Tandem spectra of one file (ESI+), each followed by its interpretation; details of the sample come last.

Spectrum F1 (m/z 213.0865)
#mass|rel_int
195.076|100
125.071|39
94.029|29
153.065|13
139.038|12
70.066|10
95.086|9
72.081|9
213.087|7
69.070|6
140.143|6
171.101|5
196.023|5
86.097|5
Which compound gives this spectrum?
Tentatively O=C(O)CC1NC(=O)C2CCCN2C1=O or a related isomer (C9H12N2O4, [M+H]+). RT 2.1 min.
Structure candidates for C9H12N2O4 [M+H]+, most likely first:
0.53 O=C(O)CC1NC(=O)C2CCCN2C1=O
0.47 something else
Peak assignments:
m/z 69.070 C5H9+
m/z 70.066 C4H8N+
m/z 72.081 C4H10N+
m/z 94.029 C5H4NO+
m/z 95.086 C7H11+
m/z 125.071 C6H9N2O+
m/z 139.038 C7H7O3+
m/z 153.065 C7H9N2O2+
m/z 195.076 C9H11N2O3+
m/z 213.087 C9H13N2O4+ precursor

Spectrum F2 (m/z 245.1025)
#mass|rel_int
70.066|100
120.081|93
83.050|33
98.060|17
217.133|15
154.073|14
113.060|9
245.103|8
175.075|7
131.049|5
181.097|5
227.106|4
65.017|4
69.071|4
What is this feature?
Candidate ion formulas, none certain: C12H13N4O2+, score 0.63. The first would be C12H12N4O2 as [M+H]+. Assuming C12H13N4O2+: fragments: 131.049 C9H7O+, 120.081 C8H10N+, 113.060 C6H9O2+, 98.060 C5H8NO+, 83.050 C5H7O+, 70.066 C4H8N+. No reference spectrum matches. RT 2.2 min.

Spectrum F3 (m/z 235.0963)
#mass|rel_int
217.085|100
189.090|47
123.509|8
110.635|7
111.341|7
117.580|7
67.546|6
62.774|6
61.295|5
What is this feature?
Ion C13H15O4+, likely [M+H]+ of C13H14O4; structure open. RT 3.4 min.
Peak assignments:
m/z 189.090 C12H13O2+
m/z 217.085 C13H13O3+

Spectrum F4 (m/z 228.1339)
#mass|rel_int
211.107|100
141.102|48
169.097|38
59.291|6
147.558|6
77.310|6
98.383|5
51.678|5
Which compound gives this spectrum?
Ion C10H18N3O3+, likely [M+H]+ of C10H17N3O3; structure open. RT 4.4 min.
Structure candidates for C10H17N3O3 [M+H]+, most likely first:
0.07 CC(C)CC1NC(=O)C(CC(N)=O)NC1=O
0.07 Cordycedipeptide A, CCC(C)C1NC(=O)C(CC(N)=O)NC1=O
0.86 something else
Peak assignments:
m/z 141.102 C7H13N2O+
m/z 169.097 C8H13N2O2+
m/z 211.107 C10H15N2O3+

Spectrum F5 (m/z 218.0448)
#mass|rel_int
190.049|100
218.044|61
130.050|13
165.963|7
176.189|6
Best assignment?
Ion C11H8NO4+, likely [M+H]+ of C11H7NO4; structure open. RT 4.6 min.
Peak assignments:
m/z 190.049 C10H8NO3+
m/z 218.044 C11H8NO4+ precursor

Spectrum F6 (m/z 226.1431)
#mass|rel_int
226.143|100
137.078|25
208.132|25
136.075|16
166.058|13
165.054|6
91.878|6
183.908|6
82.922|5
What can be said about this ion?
Ion formula probably C12H20NO3+. This scan alone may not settle the call. RT 5.4 min.

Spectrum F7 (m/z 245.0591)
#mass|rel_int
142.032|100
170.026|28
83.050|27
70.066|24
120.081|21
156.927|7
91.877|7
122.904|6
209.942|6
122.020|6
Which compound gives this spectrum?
Ion C9H13N2O4S+, likely [M+H]+ of C9H12N2O4S; structure open. RT 5.5 min.
Structure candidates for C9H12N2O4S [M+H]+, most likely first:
0.13 O=C(O)CNC(=O)C1CSC2CCC(=O)N21 (in silico)
0.06 Cc1sc(=O)n(CC(=O)NCC(=O)O)c1C
0.81 something else
Peak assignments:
m/z 70.066 C4H8N+
m/z 83.050 C5H7O+
m/z 120.081 C8H10N+
m/z 142.032 C6H8NOS+
m/z 170.026 C7H8NO2S+

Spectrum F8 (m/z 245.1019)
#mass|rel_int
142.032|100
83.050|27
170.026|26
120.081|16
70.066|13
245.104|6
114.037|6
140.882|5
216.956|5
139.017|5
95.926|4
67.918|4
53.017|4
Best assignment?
Losses from the precursor: C6H10O5 to 83.050. Fragments with one fitting formula: 120.081 C8H10N+, 70.066 C4H8N+. No confident formula. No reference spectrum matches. RT 5.5 min.

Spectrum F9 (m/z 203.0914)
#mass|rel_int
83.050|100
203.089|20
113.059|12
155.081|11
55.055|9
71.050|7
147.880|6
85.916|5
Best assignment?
Ion C9H15O5+, likely [M+H]+ of C9H14O5; structure open. Class: Carboxylic acids and derivatives. RT 5.6 min.
Structure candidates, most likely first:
0.11 CC(=O)OCC12COC(C)(OC1)OC2 as [M+H]+
0.11 [3-(acetyloxymethyl)oxetan-3-yl]methyl acetate, CC(=O)OCC1(COC(C)=O)COC1 as [M+H]+
0.10 CC(=O)OCC(CO)(CO)COC(C)=O as [M+H-H2O]+
0.68 something else
Peak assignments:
m/z 55.055 C4H7+
m/z 71.050 C4H7O+
m/z 83.050 C5H7O+
m/z 113.059 C6H9O2+
m/z 203.089 C9H15O5+ precursor

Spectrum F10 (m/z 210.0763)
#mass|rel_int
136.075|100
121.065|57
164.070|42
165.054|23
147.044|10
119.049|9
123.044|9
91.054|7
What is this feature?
Tentatively N-Formyl-tyrosine, O=CNC(Cc1ccc(O)cc1)C(=O)O (C10H11NO4, [M+H]+). Class: Carboxylic acids and derivatives. RT 6.4 min.
Structure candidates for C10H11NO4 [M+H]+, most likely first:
0.57 N-Formyl-tyrosine, O=CNC(Cc1ccc(O)cc1)C(=O)O
0.04 [5-(2-formamidoethyl)-2-hydroxyphenyl] formate, O=CNCCc1ccc(O)c(OC=O)c1
0.39 something else
Peak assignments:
m/z 91.054 C7H7+
m/z 119.049 C8H7O+
m/z 121.065 C8H9O+
m/z 123.044 C7H7O2+
m/z 136.075 C8H10NO+
m/z 147.044 C9H7O2+
m/z 164.070 C9H10NO2+
m/z 165.054 C9H9O3+

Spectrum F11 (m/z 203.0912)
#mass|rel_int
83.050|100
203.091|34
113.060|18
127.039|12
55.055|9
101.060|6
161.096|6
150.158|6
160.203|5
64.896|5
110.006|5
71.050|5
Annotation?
Ion C9H15O5+, likely [M+H]+ of C9H14O5; structure open. RT 7.0 min.
Structure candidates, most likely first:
0.11 CC(=O)OCC12COC(C)(OC1)OC2 as [M+H]+
0.11 [3-(acetyloxymethyl)oxetan-3-yl]methyl acetate, CC(=O)OCC1(COC(C)=O)COC1 as [M+H]+
0.10 CC(=O)OCC(CO)(CO)COC(C)=O as [M+H-H2O]+
0.68 something else
Peak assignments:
m/z 55.055 C4H7+
m/z 71.050 C4H7O+
m/z 83.050 C5H7O+
m/z 101.060 C5H9O2+
m/z 113.060 C6H9O2+
m/z 127.039 C6H7O3+
m/z 203.091 C9H15O5+ precursor

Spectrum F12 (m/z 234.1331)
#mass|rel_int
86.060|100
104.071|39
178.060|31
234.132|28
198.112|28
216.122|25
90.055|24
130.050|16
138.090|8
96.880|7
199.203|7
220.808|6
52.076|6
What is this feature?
Tentatively Hopantenic acid, CC(C)(CO)C(O)C(=O)NCCCC(=O)O (C10H19NO5, [M+H]+). Class: Carboxylic acids and derivatives. RT 7.7 min.
Structure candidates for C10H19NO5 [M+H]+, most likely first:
0.65 Hopantenic acid, CC(C)(CO)C(O)C(=O)NCCCC(=O)O
0.35 something else
Peak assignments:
m/z 86.060 C4H8NO+
m/z 90.055 C3H8NO2+
m/z 104.071 C4H10NO2+
m/z 130.050 C5H8NO3+
m/z 138.090 C8H12NO+
m/z 198.112 C10H16NO3+
m/z 216.122 C10H18NO4+
m/z 234.132 C10H20NO5+ precursor

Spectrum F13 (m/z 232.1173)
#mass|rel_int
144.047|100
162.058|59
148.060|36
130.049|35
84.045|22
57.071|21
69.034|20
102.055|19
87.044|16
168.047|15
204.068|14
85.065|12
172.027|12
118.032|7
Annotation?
Fragments with one fitting formula: 130.049 C5H8NO3+, 102.055 C4H8NO2+, 87.044 C4H7O2+, 84.045 C4H6NO+, 57.071 C4H9+. No confident formula. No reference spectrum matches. RT 8.1 min.

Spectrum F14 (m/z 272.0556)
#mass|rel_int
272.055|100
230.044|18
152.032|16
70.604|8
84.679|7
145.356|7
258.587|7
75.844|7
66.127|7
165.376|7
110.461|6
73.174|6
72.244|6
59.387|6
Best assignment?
The ion is C9H15NNaO5S+. This ion alone may not settle the call. RT 8.2 min.

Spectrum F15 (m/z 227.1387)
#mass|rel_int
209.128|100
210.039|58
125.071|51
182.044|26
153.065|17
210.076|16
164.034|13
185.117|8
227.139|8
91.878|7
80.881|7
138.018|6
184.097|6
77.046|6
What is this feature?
Ion C11H19N2O3+, likely [M+H]+ of C11H18N2O3; structure open. RT 9.1 min.
Peak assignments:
m/z 125.071 C6H9N2O+
m/z 153.065 C7H9N2O2+
m/z 184.097 C9H14NO3+
m/z 185.117 C10H17O3+
m/z 209.128 C11H17N2O2+
m/z 227.139 C11H19N2O3+ precursor

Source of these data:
Organism: Streptomyces coelicolor
Acquired on: Diones UltiMate 3000
Study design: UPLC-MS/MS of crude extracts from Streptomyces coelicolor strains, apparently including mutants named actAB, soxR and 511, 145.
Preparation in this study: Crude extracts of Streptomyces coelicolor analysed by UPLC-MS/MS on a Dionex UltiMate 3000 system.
Study: Streptomyces data August 2019
